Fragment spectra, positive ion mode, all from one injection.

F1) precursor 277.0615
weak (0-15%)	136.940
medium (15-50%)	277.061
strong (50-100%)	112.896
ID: The ion is C8H18KN2O4S+. This ion alone may not settle the call. Much of the strong signal is not assigned to this ion. Retention time: 0.4 min.

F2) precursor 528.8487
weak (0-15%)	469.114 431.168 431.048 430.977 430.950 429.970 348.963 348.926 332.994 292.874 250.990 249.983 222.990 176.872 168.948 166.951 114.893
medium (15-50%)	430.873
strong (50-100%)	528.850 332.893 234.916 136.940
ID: Reads as inorganic or metal-containing ion. Retention time: 0.4 min.

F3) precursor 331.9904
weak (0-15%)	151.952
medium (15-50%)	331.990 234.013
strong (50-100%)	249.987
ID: Precursor loses H3PO4 to 234.013. Formula candidates: C5H13NNaO10P2+ (89% of fragment height). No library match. Retention time: 0.4 min.

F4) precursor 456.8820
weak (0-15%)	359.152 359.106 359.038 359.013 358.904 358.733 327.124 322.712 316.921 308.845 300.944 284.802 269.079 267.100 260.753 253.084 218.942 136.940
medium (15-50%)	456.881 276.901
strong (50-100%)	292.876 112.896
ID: Reads as inorganic or metal-containing ion. Retention time: 0.4 min.

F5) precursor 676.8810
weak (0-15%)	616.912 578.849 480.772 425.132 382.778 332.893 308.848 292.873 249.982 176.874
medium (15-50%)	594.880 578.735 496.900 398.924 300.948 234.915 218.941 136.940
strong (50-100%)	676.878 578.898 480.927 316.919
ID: Reads as inorganic or metal-containing ion. Retention time: 0.4 min.

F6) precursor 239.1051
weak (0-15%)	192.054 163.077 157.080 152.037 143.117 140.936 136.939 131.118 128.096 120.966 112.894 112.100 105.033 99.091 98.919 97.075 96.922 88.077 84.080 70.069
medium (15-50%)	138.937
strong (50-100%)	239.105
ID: The ion is C8H19N2O4S+. Retention time: 0.4 min.

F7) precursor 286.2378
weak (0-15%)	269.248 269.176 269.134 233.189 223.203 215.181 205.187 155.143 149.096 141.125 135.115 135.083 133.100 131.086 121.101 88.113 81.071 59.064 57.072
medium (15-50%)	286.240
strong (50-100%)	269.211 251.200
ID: Ion formula probably C16H32NO3+. Retention time: 0.2 min.
Peaks:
- 286.240: precursor
- 269.211: C16H29O3+ loss of NH3
- 251.200: C16H27O2+ loss of H2O + NH3
- 233.189: C16H25O+ loss of 2 H2O + NH3
- 155.143: C10H19O+
- 121.101: C9H13+
- 88.113: C5H14N+

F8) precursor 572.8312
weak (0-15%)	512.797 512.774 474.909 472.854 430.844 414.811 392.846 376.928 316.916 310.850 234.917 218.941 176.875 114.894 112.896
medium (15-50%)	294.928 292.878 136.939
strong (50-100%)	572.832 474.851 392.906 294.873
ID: Reads as inorganic or metal-containing ion. Retention time: 0.4 min.

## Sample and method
Species: Homo sapiens
Study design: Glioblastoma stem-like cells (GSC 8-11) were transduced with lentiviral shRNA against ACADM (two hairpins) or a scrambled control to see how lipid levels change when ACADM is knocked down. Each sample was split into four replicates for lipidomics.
Genotype: scrambled shRNA control
Strain: GSC 8-11
Material: cultured cells
Study: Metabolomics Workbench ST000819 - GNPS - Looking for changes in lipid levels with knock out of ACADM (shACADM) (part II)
